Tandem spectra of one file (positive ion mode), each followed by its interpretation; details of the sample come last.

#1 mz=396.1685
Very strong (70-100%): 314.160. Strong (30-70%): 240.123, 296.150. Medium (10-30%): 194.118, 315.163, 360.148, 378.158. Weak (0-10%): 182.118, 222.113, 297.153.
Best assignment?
Precursor loses H2O to 378.158, 2 H2O to 360.148. Candidate ion formulas, none certain: C16H30NO8S+ 0.57. Assuming C16H30NO8S+: assigned ions: 378.158 C16H28NO7S+, 360.148 C16H26NO6S+, 314.160 C15H24NO6+, 296.150 C15H22NO5+, 240.123 C12H18NO4+, 194.118 C11H16NO2+, 182.118 C10H16NO2+. Elutes at 148 s.

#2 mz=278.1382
Very strong (70-100%): 140.071 [C7H10NO2+], 260.113. Strong (30-70%): 116.071 [C5H10NO2+], 278.139 [precursor]. Medium (10-30%): 132.066 [C5H10NO3+], 146.081 [C6H12NO3+], 152.071 [C8H10NO2+], 186.076 [C8H12NO4+], 189.076, 242.103.
Annotation?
Tentative composition C15H20NO4+. (p = 0.72). Elutes at 49 s.

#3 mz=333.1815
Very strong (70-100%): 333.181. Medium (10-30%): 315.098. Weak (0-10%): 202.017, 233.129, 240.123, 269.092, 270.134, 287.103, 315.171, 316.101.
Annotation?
Not annotated. Elutes at 165 s.

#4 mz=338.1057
Very strong (70-100%): 292.101 [C15H18NO3S+], 338.106 [precursor]. Strong (30-70%): 266.121 [C14H20NO2S+], 294.116 [C15H20NO3S+]. Medium (10-30%): 120.081 [C8H10N+], 146.027 [C5H8NO2S+], 248.128 [C14H18NO3+], 285.134, 290.103 [C15H16NO5+], 292.118 [C15H18NO5+].
Best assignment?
Tentative composition C16H20NO5S+. (p = 0.79). Elutes at 192 s.

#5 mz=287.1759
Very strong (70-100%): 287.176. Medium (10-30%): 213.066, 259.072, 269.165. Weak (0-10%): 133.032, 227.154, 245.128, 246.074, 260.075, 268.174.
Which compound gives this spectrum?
Tentative composition C17H23N2O2+. This scan alone may not settle the call. Elutes at 190 s.

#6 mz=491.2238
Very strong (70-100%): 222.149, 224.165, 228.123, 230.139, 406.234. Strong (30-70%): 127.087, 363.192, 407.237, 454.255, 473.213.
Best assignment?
Precursor loses H2O to 473.213. By mass alone: 127.087 C6H11N2O+. Elutes at 121 s.

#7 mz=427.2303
Very strong (70-100%): 230.139 [C11H20NO4+]. Strong (30-70%): 156.102 [C8H14NO2+]. Medium (10-30%): 231.123 [C11H19O5+], 318.155 [C12H22N4O6+•], 392.171, 410.181. Weak (0-10%): 198.112 [C10H16NO3+], 231.142, 266.139 [C14H20NO4+], 392.193 [C18H26N5O5+].
Best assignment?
Tentative composition C18H31N6O6+. (p = 0.56). Elutes at 119 s.

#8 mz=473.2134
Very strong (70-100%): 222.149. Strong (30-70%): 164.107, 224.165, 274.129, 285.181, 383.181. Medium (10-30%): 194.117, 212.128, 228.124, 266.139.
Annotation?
Candidate ion formulas, none certain: C21H33N2O10+ 0.70. Assuming C21H33N2O10+: fragments: 383.181 C18H27N2O7+, 285.181 C14H25N2O4+, 274.129 C12H20NO6+, 266.139 C14H20NO4+, 228.124 C11H18NO4+, 224.165 C13H22NO2+, 222.149 C13H20NO2+, 212.128 C11H18NO3+, 194.117 C11H16NO2+, 164.107 C10H14NO+. Elutes at 160 s.

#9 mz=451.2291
Very strong (70-100%): 367.187 [C18H27N2O6+]. Medium (10-30%): 114.055 [C5H8NO2+], 150.092 [C9H12NO+], 323.197 [C17H27N2O4+], 349.176 [C18H25N2O5+], 368.190, 397.197 [C19H29N2O7+]. Weak (0-10%): 144.066 [C6H10NO3+], 305.186 [C17H25N2O3+], 379.187 [C19H27N2O6+].
What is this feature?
Likely formula C19H34N2O10 ([M+H]+, ion C19H35N2O10+). (p = 0.80). Elutes at 116 s.

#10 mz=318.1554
Very strong (70-100%): 156.102 [C8H14NO2+]. Strong (30-70%): 198.113 [C10H16NO3+]. Medium (10-30%): 127.039 [C6H7O3+], 222.113 [C12H16NO3+]. Weak (0-10%): 109.029 [C6H5O2+], 111.081 [C7H11O+], 145.050 [C6H9O4+], 157.105, 158.118 [C8H16NO2+], 264.123 [C14H18NO4+].
Best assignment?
Likely formula C14H23NO7 ([M+H]+, ion C14H24NO7+). (p = 0.84). Elutes at 145 s.

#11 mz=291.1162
Very strong (70-100%): 291.116 [precursor]. Strong (30-70%): 133.032 [C5H9O2S+]. Medium (10-30%): 159.092 [C10H11N2+]. Weak (0-10%): 104.053 [C4H10NS+], 116.071 [C5H10NO2+], 126.055 [C6H8NO2+], 132.102 [C6H14NO2+], 169.086, 182.118 [C10H16NO2+], 228.123.
What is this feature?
Tentative composition C15H19N2O2S+. (p = 0.59). Elutes at 185 s.

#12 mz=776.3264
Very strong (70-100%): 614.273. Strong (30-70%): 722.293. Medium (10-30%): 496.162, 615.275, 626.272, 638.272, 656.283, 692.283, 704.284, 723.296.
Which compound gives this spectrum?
Precursor loses 3 H2O to 722.293, C6H10O5 to 614.273. Elutes at 90 s.

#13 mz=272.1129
Very strong (70-100%): 253.155. Strong (30-70%): 141.018 [C6H5O4+], 166.050 [C8H8NO3+], 226.108 [C11H16NO4+]. Medium (10-30%): 115.087, 155.070 [C8H11O3+], 208.097 [C11H14NO3+], 254.159. Weak (0-10%): 180.102 [C10H14NO2+], 229.155.
What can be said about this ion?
Likely formula C12H17NO6 ([M+H]+, ion C12H18NO6+). Likely class: Carboxylic acids and derivatives. (p = 0.88). Elutes at 178 s.

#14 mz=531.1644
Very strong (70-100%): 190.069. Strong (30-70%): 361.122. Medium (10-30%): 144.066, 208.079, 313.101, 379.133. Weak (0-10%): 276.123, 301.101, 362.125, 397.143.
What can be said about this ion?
By mass alone: 144.066 C6H10NO3+. Candidate ion formulas, none certain: C22H31N2O11S+ 0.26. Elutes at 175 s.

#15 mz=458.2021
Very strong (70-100%): 440.192 [C20H27N5NaO5+]. Strong (30-70%): 422.181. Medium (10-30%): 212.092 [C10H14NO4+], 227.103 [C10H15N2O4+], 245.113 [C10H17N2O5+], 278.139, 358.198 [C16H28N3O6+], 423.185, 441.195. Weak (0-10%): 197.129 [C10H17N2O2+].
What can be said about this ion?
Tentative composition C20H29N5NaO6+. This ion alone may not settle the call. (p = 0.67). Elutes at 152 s.

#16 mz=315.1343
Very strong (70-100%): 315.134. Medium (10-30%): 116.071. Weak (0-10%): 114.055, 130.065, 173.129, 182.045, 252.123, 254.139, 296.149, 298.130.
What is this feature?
By mass alone: 173.129 C8H17N2O2+, 130.065 C9H8N+, 116.071 C5H10NO2+, 114.055 C5H8NO2+. Candidate ion formulas, none certain: C17H19N2O4+ 0.27. Elutes at 110 s.

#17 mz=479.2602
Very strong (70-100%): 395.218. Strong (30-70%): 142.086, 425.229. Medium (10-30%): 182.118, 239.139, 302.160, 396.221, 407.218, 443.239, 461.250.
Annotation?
Precursor loses H2O to 461.250, 2 H2O to 443.239, 3 H2O to 425.229. Candidate ion formulas, none certain: C21H39N2O10+ 0.79. Assuming C21H39N2O10+: main product ions: 461.250 C21H37N2O9+, 443.239 C21H35N2O8+, 425.229 C21H33N2O7+, 407.218 C21H31N2O6+, 395.218 C20H31N2O6+, 302.160 C14H24NO6+, 239.139 C12H19N2O3+, 182.118 C10H16NO2+, 142.086 C7H12NO2+. Elutes at 151 s.

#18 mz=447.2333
Very strong (70-100%): 447.234 [precursor]. Strong (30-70%): 196.133 [C11H18NO2+], 270.170 [C14H24NO4+]. Medium (10-30%): 364.187, 429.223 [C20H33N2O8+]. Weak (0-10%): 271.173, 315.191 [C15H27N2O5+], 333.202 [C15H29N2O6+], 355.187 [C17H27N2O6+], 401.229 [C19H33N2O7+].
What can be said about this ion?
Likely formula C20H34N2O9 ([M+H]+, ion C20H35N2O9+). (p = 0.74). Elutes at 58 s.

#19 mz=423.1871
Very strong (70-100%): 173.092 [C7H13N2O3+], 201.087 [C8H13N2O4+], 213.123 [C10H17N2O3+], 336.156 [C16H22N3O5+]. Strong (30-70%): 166.086 [C9H12NO2+], 171.077 [C7H11N2O3+], 223.108 [C11H15N2O3+], 258.109 [C10H16N3O5+], 339.155 [C16H23N2O6+], 423.188 [precursor].
What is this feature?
Likely formula C19H26N4O7 ([M+H]+, ion C19H27N4O7+). (p = 0.76). Elutes at 97 s.
Possible structures for C19H26N4O7 [M+H]+ (probability): NC(CO)C(=O)N1CC(O)CC1C(=O)NCC(=O)NC(Cc1ccccc1)C(=O)O (in silico), p=0.10; something else, p=0.90

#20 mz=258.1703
Very strong (70-100%): 258.170 [precursor]. Strong (30-70%): 103.039 [C4H7O3+]. Medium (10-30%): 156.138 [C9H18NO+], 188.128 [C9H18NO3+], 230.081. Weak (0-10%): 132.102 [C6H14NO2+], 168.081, 171.102 [C9H15O3+], 184.076, 184.133 [C10H18NO2+].
What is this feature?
Tentative composition C13H24NO4+. This ion alone may not settle the call. (p = 0.65). Elutes at 189 s.

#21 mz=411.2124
Very strong (70-100%): 305.186 [C17H25N2O3+]. Strong (30-70%): 288.159 [C17H22NO3+], 351.191 [C18H27N2O5+], 365.207 [C19H29N2O5+]. Medium (10-30%): 129.102 [C6H13N2O+], 156.102 [C8H14NO2+], 230.139 [C11H20NO4+], 301.155 [C17H21N2O3+], 333.181 [C18H25N2O4+], 393.202 [C20H29N2O6+].
Annotation?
Likely formula C20H30N2O7 ([M+H]+, ion C20H31N2O7+). (p = 0.83). Elutes at 129 s.

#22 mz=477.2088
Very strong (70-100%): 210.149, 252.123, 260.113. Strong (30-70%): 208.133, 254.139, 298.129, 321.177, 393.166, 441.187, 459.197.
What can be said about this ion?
Precursor loses H2O to 459.197, 2 H2O to 441.187. Candidate ion formulas, none certain: C20H33N2O11+ 0.62. Top candidate: [M+H]+ of C20H32N2O11. Assuming C20H33N2O11+: assigned ions: 459.197 C20H31N2O10+, 441.187 C20H29N2O9+, 393.166 C19H25N2O7+, 298.129 C14H20NO6+, 260.113 C11H18NO6+, 254.139 C13H20NO4+, 252.123 C13H18NO4+, 210.149 C12H20NO2+, 208.133 C12H18NO2+. Elutes at 141 s.

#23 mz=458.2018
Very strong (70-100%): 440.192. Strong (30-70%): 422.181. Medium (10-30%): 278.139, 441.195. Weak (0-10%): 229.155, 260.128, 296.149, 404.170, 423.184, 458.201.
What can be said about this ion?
Precursor loses H2O to 440.192, 2 H2O to 422.181, C6H12O6 to 278.139. Elutes at 129 s.

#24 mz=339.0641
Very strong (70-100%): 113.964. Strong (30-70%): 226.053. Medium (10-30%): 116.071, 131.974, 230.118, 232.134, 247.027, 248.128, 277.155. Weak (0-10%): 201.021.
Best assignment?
By mass alone: 116.071 C5H10NO2+. Candidate ion formulas, none certain: C14H18Cl2N2NaO2+ 0.09. Elutes at 164 s.

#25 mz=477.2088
Very strong (70-100%): 208.133 [C12H18NO2+], 459.198 [C20H31N2O10+]. Strong (30-70%): 210.149 [C12H20NO2+], 214.108 [C10H16NO4+], 216.123 [C10H18NO4+], 252.124 [C13H18NO4+], 393.166 [C19H25N2O7+], 441.188 [C20H29N2O9+]. Medium (10-30%): 164.107 [C10H14NO+], 274.129 [C12H20NO6+].
Best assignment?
Tentative composition C20H33N2O11+. (p = 0.73). Elutes at 116 s.

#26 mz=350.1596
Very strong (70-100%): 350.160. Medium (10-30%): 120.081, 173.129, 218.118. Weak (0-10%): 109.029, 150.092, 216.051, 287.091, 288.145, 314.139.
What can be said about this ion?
Precursor loses 2 H2O to 314.139, C5H8O4 to 218.118. By mass alone: 173.129 C8H17N2O2+, 150.092 C9H12NO+, 120.081 C8H10N+, 109.029 C6H5O2+. Candidate ion formulas, none certain: C10H30N3O6P2+ 0.24. Elutes at 115 s.

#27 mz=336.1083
Very strong (70-100%): 290.103 [C15H16NO5+], 336.108 [precursor]. Strong (30-70%): 318.134. Medium (10-30%): 120.081 [C8H10N+], 137.046, 144.102, 246.112 [C14H16NO3+], 254.139, 264.123 [C14H18NO4+], 272.092 [C15H14NO4+].
What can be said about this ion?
Tentative composition C16H18NO7+. (p = 0.86). Elutes at 166 s.
Possible structures for C16H17NO7 [M+H]+ (probability): Salfredin A7, CC(C(=O)O)C1Cc2c(cc3c(c2O)CN(C(C)C(=O)O)C3=O)O1, p=0.27; something else, p=0.73

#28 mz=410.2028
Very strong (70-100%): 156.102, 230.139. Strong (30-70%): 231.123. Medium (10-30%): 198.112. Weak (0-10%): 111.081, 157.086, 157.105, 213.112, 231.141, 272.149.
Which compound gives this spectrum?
Precursor loses C6H12O6 to 230.139. Candidate ion formulas, none certain: C17H32NO10+ 0.90. Assuming C17H32NO10+: fragments: 272.149 C13H22NO5+, 231.123 C11H19O5+, 230.139 C11H20NO4+, 213.112 C11H17O4+, 198.112 C10H16NO3+, 157.086 C8H13O3+, 156.102 C8H14NO2+, 111.081 C7H11O+. Elutes at 118 s.

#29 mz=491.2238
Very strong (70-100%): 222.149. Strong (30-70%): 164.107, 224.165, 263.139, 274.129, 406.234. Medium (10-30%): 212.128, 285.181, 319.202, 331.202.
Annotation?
Candidate ion formulas, none certain: C21H35N2O11+ 0.82. Top candidate: [M+H]+ of C21H34N2O11. Assuming C21H35N2O11+: peaks explained: 331.202 C19H27N2O3+, 319.202 C18H27N2O3+, 285.181 C14H25N2O4+, 274.129 C12H20NO6+, 263.139 C14H19N2O3+, 224.165 C13H22NO2+, 222.149 C13H20NO2+, 212.128 C11H18NO3+, 164.107 C10H14NO+. Elutes at 160 s.

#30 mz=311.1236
Very strong (70-100%): 182.045 [C8H8NO4+]. Strong (30-70%): 130.086 [C6H12NO2+], 294.061. Medium (10-30%): 169.134, 234.040 [C11H8NO5+], 265.118 [C13H17N2O4+], 276.051. Weak (0-10%): 183.048, 197.128 [C10H17N2O2+], 311.122 [precursor].
What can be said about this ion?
Likely formula C14H18N2O6 ([M+H]+, ion C14H19N2O6+). (p = 0.86). Elutes at 63 s.

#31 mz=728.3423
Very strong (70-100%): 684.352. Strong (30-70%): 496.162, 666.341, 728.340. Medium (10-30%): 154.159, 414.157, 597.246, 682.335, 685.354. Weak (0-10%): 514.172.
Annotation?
Precursor loses CO2 to 684.352. By mass alone: 154.159 C10H20N+. Elutes at 144 s.

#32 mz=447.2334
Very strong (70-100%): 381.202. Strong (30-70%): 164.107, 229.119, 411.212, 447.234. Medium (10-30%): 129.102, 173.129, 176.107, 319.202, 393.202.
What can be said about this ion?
Precursor loses 2 H2O to 411.212, 3 H2O to 393.202. Candidate ion formulas, none certain: C20H35N2O9+ 0.88. Top candidate: [M+H]+ of C20H34N2O9. Assuming C20H35N2O9+: fragments: 411.212 C20H31N2O7+, 393.202 C20H29N2O6+, 381.202 C19H29N2O6+, 319.202 C18H27N2O3+, 229.119 C10H17N2O4+, 176.107 C11H14NO+, 173.129 C8H17N2O2+, 164.107 C10H14NO+, 129.102 C6H13N2O+. Elutes at 120 s.

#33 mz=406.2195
Very strong (70-100%): 371.182 [C18H23N6O3+]. Strong (30-70%): 251.139 [C13H19N2O3+], 353.171 [C18H21N6O2+]. Medium (10-30%): 113.071 [C5H9N2O+], 120.081 [C8H10N+], 166.086 [C9H12NO2+], 253.155 [C13H21N2O3+], 372.185. Weak (0-10%): 231.123, 389.171.
What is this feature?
Tentative composition C18H28N7O4+. (p = 0.56). Elutes at 150 s.

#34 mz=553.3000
Very strong (70-100%): 229.119 [C10H17N2O4+]. Strong (30-70%): 155.082 [C7H11N2O2+], 286.140 [C12H20N3O5+]. Medium (10-30%): 127.087 [C6H11N2O+], 132.066 [C5H10NO3+], 470.193, 517.240, 553.299 [precursor]. Weak (0-10%): 394.245, 422.240 [C20H32N5O5+].
Which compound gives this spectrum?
Likely formula C25H40N6O8 ([M+H]+, ion C25H41N6O8+). Likely class: Polypeptides. (p = 0.89). Elutes at 107 s.

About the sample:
Organism: Actinobacteria bacterium OK006
Acquired on: Q Exactive
Preparation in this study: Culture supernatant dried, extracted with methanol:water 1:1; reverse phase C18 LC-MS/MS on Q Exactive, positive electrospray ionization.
Extract: methanol-water (1:1)
Strain: Actinobacteria bacterium OK006
Medium: R2A
Method: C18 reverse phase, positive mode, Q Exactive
Material: culture supernatant
Project: Populus trees 153 microbial isolates
Tags: Populus tree, Plant-microbiome
Accession: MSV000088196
